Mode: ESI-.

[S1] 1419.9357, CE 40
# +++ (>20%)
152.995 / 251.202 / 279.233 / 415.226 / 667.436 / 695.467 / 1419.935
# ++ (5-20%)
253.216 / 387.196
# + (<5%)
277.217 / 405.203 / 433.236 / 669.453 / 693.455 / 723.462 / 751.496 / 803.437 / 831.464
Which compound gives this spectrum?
Tentative composition C79H137O17P2-. Likely class: Glycerophospholipids. RT 900 s.
Peak formulas, by exact mass: m/z 1419.935 C79H137O17P2- precursor; m/z 433.236 C21H38O7P-; m/z 387.196 C26H27O3-; m/z 279.233 C18H31O2-; m/z 277.217 C18H29O2-; m/z 253.216 C16H29O2-; m/z 251.202 C16H27O2-; m/z 152.995 C3H6O5P-

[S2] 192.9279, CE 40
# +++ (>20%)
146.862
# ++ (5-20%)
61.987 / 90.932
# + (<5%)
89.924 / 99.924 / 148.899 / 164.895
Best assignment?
Likely inorganic or metal-containing ion. The spectrum may be mixed. RT 877 s.

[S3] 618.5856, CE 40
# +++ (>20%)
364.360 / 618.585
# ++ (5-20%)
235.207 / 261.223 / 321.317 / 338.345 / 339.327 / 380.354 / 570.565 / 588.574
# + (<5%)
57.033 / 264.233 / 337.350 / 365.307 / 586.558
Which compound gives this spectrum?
Composition C40H76NO3-; not identified further. The spectrum may be mixed. RT 826 s.

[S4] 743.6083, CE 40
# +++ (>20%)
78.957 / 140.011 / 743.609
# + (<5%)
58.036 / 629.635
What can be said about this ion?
Tentative composition C42H84N2O6P-. Some main peaks are unassigned, so the spectrum may be mixed. RT 817 s.

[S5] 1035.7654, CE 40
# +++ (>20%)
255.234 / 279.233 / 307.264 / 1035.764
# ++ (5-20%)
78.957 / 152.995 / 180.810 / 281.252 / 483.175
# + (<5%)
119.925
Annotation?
C60H108O11P-; most likely C60H109O11P as [M-H]-. No structure assigned. RT 877 s.
Peak formulas, by exact mass: m/z 1035.764 C60H108O11P- precursor; m/z 307.264 C20H35O2-; m/z 279.233 C18H31O2-; m/z 152.995 C3H6O5P-
Ranked candidates for C60H109O11P [M-H]-: CCCCCC=CCC=CCCCCCCCC(=O)OC(CO)COP(=O)(O)OCC(COC(=O)CCCCCCCCCCCCCCCCC)OC(=O)CCCCCCCC=CCC=CCCCCC: 0.30; CCCCCC=CCC=CCCCCCCCCCC(=O)OC(COC(=O)CCCCCCCC=CCC=CCCCCC)COP(=O)(O)OCC(CO)OC(=O)CCCCCCCCCCCCCCC: 0.11; CCCCCC=CCC=CCCCCCCCCCC(=O)OC(COC(=O)CCCCCCCCCCCCCCC)COP(=O)(O)OCC(CO)OC(=O)CCCCCCCC=CCC=CCCCCC: 0.09; not listed: 0.50

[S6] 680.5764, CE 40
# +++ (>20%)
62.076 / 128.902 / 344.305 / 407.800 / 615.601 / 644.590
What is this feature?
Likely inorganic or metal-containing ion. RT 824 s.

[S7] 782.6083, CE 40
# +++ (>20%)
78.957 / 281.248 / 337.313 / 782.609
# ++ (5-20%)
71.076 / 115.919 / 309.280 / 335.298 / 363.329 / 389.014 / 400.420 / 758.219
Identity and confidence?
C45H85NO7P-; most likely C45H86NO7P as [M-H]-. No structure assigned. RT 842 s.

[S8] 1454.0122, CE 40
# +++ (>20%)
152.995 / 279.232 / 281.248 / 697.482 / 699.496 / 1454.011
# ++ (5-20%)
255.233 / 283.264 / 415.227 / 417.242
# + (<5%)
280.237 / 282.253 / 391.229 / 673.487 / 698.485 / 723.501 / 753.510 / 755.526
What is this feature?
Tentative composition C81H147O17P2-. This spectrum alone may not be enough to confirm it. RT 976 s.
Peak formulas, by exact mass: m/z 1454.011 C81H147O17P2- precursor; m/z 417.242 C28H33O3-; m/z 415.227 C28H31O3-; m/z 283.264 C18H35O2-; m/z 281.248 C18H33O2-; m/z 279.232 C18H31O2-; m/z 255.233 C16H31O2-

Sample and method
Species: Mus musculus
Acquired on: Thermo Q Exactive Plus Orbitrap
Sample metadata: material: heart; genotype: Fgf21 floxed control (wild type); treatment: transverse aortic constriction; method: negative ion mode, reversed phase C18; time: 2 weeks post-surgery; chromatography: Reversed phase; ACQUITY UPLC CSH C18 (100 x 2.1mm,1.7um)
Data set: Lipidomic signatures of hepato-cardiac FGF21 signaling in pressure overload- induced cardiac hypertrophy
